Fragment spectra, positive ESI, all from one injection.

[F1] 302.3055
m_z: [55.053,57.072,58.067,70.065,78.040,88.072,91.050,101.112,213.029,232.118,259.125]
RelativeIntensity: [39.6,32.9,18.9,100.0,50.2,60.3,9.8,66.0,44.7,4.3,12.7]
Ion C18H40NO2+, likely [M+H]+ of C18H39NO2; structure open. Some main peaks are unassigned, so the spectrum may be mixed. Eluted at 2.2 min.

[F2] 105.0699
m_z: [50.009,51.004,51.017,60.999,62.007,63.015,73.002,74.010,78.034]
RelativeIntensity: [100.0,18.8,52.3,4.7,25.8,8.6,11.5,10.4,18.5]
The ion is C8H9+. Some main peaks are unassigned, so the spectrum may be mixed. Eluted at 2.0 min.

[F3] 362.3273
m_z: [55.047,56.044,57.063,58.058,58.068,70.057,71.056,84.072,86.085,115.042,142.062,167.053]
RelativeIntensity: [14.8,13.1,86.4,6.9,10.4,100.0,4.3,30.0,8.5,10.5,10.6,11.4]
Best ion formula, uncertain: C20H44NO4+. This scan alone may not settle the call. Some main peaks are unassigned, so the spectrum may be mixed. Eluted at 2.0 min.

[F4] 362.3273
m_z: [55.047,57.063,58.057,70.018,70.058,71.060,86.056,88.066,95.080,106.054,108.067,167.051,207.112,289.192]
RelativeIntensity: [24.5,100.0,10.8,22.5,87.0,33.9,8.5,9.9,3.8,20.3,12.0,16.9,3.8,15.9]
Best ion formula, uncertain: C20H44NO4+. This scan alone may not settle the call. Some main peaks are unassigned, so the spectrum may be mixed. Eluted at 2.0 min.

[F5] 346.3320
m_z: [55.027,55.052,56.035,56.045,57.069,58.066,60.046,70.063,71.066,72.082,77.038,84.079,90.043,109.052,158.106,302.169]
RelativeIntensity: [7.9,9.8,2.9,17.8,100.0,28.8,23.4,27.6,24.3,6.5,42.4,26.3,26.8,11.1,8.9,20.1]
ion: [null,null,null,null,"C4H9+","C3H8N+",null,"C4H8N+",null,null,"C6H5+",null,null,null,null,null]
[M+H]+ of C20H43NO3; a weak lead is 2-[2-(2-hydroxyethoxy)ethyl-tetradecylamino]ethanol, CCCCCCCCCCCCCCN(CCO)CCOCCO or something close to it. This scan alone may not settle the call. Estimated probability 0.50. Eluted at 2.2 min.

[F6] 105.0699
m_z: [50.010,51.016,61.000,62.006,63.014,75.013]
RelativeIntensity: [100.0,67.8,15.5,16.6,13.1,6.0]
The ion is C8H9+. Some main peaks are unassigned, so the spectrum may be mixed. Eluted at 2.0 min.

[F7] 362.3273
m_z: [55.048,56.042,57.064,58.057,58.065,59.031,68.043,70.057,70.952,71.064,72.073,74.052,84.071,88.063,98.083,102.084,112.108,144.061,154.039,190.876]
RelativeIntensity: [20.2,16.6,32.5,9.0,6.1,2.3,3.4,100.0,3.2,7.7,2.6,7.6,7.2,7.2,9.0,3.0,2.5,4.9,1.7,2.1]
The ion is C20H44NO4+. This scan alone may not settle the call. Some main peaks are unassigned, so the spectrum may be mixed. Eluted at 1.9 min.

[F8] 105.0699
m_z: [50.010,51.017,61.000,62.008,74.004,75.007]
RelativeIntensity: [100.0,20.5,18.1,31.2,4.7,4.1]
The ion is C8H9+. Some main peaks are unassigned, so the spectrum may be mixed. Eluted at 2.0 min.

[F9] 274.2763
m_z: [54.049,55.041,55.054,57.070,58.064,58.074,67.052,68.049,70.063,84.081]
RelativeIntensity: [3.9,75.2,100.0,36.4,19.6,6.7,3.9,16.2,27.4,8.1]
ion: [null,null,"C4H7+","C4H9+","C3H8N+",null,null,"C4H6N+",null,"C5H10N+"]
Likely Lauryldiethanolamine, CCCCCCCCCCCCN(CCO)CCO or a close isomer (C16H35NO2, [M+H]+). Estimated probability 0.81. Eluted at 1.9 min.
Chance of each structure for C16H35NO2 [M+H]+: Lauryldiethanolamine, CCCCCCCCCCCCN(CCO)CCO (81%); none of these (19%)

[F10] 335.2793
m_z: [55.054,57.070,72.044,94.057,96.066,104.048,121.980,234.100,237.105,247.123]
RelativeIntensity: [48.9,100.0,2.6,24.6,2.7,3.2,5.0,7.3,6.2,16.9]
ion: ["C4H7+","C4H9+",null,null,null,null,null,null,null,null]
Ion C18H39O5+, likely [M+H]+ of C18H38O5; structure open. This scan alone may not settle the call. Estimated probability 0.92. Eluted at 2.4 min.
Chance of each structure for C18H38O5 [M+H]+: 2-[2-[2-(2-decoxyethoxy)ethoxy]ethoxy]ethanol, CCCCCCCCCCOCCOCCOCCOCCO (42%); 2-[2-[2-[2-(3-methylnonoxy)ethoxy]ethoxy]ethoxy]ethanol, CCCCCCC(C)CCOCCOCCOCCOCCO (5%); none of these (53%)

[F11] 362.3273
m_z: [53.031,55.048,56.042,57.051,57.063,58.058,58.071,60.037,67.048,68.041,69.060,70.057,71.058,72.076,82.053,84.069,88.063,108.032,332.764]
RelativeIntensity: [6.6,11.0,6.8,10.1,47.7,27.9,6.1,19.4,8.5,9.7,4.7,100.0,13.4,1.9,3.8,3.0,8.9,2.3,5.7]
The ion is C20H44NO4+. This scan alone may not settle the call. Some main peaks are unassigned, so the spectrum may be mixed. Eluted at 2.0 min.

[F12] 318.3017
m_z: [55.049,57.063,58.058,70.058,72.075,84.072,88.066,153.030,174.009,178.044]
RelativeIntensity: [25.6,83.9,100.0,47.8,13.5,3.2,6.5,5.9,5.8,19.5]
Best ion formula, uncertain: C18H40NO3+. This scan alone may not settle the call. Some main peaks are unassigned, so the spectrum may be mixed. Eluted at 2.0 min.

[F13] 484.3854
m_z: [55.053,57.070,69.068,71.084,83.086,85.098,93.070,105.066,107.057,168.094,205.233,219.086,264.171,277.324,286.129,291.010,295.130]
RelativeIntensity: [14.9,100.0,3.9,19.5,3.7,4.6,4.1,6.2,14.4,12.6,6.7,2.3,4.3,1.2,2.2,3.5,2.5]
ion: ["C4H7+","C4H9+",null,"C5H11+",null,null,"C7H9+",null,null,null,null,null,null,null,null,null,null]
Ion C24H54NO8+, likely [M+NH4]+ of C24H50O8; structure open. This scan alone may not settle the call. Estimated probability 0.89. Eluted at 2.3 min.
Chance of each structure for C24H50O8 [M+NH4]+: CCCCCCCCCCOCCOCCOCCOCCOCCOCCOCCO (39%); none of these (61%)

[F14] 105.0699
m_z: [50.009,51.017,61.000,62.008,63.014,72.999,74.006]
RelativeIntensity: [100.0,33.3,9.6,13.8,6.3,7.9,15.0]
The ion is C8H9+. Some main peaks are unassigned, so the spectrum may be mixed. Eluted at 2.0 min.

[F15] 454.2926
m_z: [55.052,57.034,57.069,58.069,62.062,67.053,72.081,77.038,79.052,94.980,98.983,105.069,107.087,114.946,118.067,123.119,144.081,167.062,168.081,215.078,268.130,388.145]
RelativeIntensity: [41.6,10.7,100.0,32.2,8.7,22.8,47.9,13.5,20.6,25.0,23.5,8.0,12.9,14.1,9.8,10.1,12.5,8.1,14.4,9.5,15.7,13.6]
ion: [null,"C3H5O+","C4H9+",null,null,"C5H7+","C4H10N+","C6H5+",null,null,"H4O4P+","C8H9+","C8H11+",null,null,null,"C10H10N+",null,"C12H10N+",null,"C10H23NO5P+",null]
Likely the lipid LPE 16:0 (C21H44NO7P, [M+H]+). This scan alone may not settle the call. Estimated probability 0.77. Eluted at 2.2 min.

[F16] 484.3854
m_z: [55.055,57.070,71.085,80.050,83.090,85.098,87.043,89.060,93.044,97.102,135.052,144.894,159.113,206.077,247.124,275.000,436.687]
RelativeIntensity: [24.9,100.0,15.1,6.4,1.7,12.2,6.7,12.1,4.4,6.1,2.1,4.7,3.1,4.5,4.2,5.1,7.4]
ion: ["C4H7+","C4H9+","C5H11+",null,null,null,"C4H7O2+","C4H9O2+",null,"C7H13+",null,null,null,null,null,null,null]
Ion C24H54NO8+, likely [M+NH4]+ of C24H50O8; structure open. Estimated probability 0.89. Eluted at 2.3 min.
Chance of each structure for C24H50O8 [M+NH4]+: CCCCCCCCCCOCCOCCOCCOCCOCCOCCOCCO (50%); CC(C)CCCCCCCOCCOCCOCCOCCOCCOCCOCCO (5%); CCCCCCCCOCCOCCOCCOCCOCCOCCOCCOCC (4%); none of these (41%)

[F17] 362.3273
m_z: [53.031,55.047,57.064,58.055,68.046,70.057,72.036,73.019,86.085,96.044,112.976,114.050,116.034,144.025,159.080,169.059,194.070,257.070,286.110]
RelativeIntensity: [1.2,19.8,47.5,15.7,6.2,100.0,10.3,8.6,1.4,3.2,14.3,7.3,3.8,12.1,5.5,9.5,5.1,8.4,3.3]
Best ion formula, uncertain: C20H44NO4+. This scan alone may not settle the call. Some main peaks are unassigned, so the spectrum may be mixed. Eluted at 2.0 min.

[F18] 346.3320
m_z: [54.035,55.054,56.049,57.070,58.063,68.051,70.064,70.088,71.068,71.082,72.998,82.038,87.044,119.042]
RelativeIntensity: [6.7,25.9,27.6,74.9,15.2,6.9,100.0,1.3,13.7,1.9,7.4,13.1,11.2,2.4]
ion: ["C3H4N+","C4H7+","C3H6N+","C4H9+",null,"C4H6N+","C4H8N+",null,null,null,null,null,"C4H7O2+",null]
Ion C20H44NO3+, likely [M+H]+ of C20H43NO3; structure open. Estimated probability 0.86. Eluted at 2.2 min.
Chance of each structure for C20H43NO3 [M+H]+: 2-[2-(2-hydroxyethoxy)ethyl-tetradecylamino]ethanol, CCCCCCCCCCCCCCN(CCO)CCOCCO (44%); 2-[2-hydroxyethyl(2-tetradecoxyethyl)amino]ethanol, CCCCCCCCCCCCCCOCCN(CCO)CCO (25%); none of these (31%)

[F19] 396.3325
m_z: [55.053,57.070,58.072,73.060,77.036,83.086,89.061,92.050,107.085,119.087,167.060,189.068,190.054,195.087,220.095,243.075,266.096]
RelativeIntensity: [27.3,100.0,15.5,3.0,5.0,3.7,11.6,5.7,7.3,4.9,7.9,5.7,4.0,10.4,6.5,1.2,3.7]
ion: ["C4H7+","C4H9+",null,null,null,null,"C4H9O2+",null,"C8H11+","C9H11+",null,null,null,"C7H15O6+",null,null,null]
Best ion formula, uncertain: C20H46NO6+. Estimated probability 0.54. Eluted at 2.3 min.
Chance of each structure for C20H42O6 [M+NH4]+: CCCCCCOCCOCCOCCOCCOCCOCCCC (6%); 2-[2-[2-[2-(2-decoxyethoxy)ethoxy]ethoxy]ethoxy]ethanol, CCCCCCCCCCOCCOCCOCCOCCOCCO (5%); CCCCC(CC)COCCOCCOCCOCCOCCOCC (in silico) (5%); CCCCCCCCOCCOCCOCCOCCOCCOCC (3%); none of these (81%)

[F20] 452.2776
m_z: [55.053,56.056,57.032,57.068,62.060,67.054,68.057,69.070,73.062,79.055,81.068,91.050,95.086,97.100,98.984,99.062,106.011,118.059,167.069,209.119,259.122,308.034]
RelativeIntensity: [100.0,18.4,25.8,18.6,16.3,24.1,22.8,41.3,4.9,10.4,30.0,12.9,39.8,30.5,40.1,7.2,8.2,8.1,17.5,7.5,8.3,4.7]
ion: ["C4H7+",null,"C3H5O+","C4H9+","C2H8NO+","C5H7+",null,"C5H9+",null,"C6H7+",null,null,"C7H11+","C7H13+","H4O4P+",null,null,null,"C9H11O3+",null,null,null]
Ion C21H43NO7P+, likely [M+H]+ of C21H42NO7P; structure open. Likely class: Glycerophospholipids. Estimated probability 0.72. Eluted at 2.1 min.

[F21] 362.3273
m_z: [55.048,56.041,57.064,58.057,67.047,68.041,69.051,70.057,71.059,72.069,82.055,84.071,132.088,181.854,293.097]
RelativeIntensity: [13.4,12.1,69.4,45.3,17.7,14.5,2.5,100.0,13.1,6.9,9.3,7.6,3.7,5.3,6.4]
Best ion formula, uncertain: C20H44NO4+. This scan alone may not settle the call. Some main peaks are unassigned, so the spectrum may be mixed. Eluted at 2.0 min.

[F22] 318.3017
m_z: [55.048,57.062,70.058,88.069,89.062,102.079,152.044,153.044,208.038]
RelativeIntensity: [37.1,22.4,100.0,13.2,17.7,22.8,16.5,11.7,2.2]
Best ion formula, uncertain: C18H40NO3+. This scan alone may not settle the call. Some main peaks are unassigned, so the spectrum may be mixed. Eluted at 2.0 min.

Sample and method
Species: Antarctic bacteria
Mass spectrometer: Agilent QTOF
Medium: IMA
Treatment: lipopolysaccharide (LPS)
Data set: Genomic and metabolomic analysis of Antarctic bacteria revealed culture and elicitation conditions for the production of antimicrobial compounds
Keywords: Metabolome, Antarctic, Bacteria
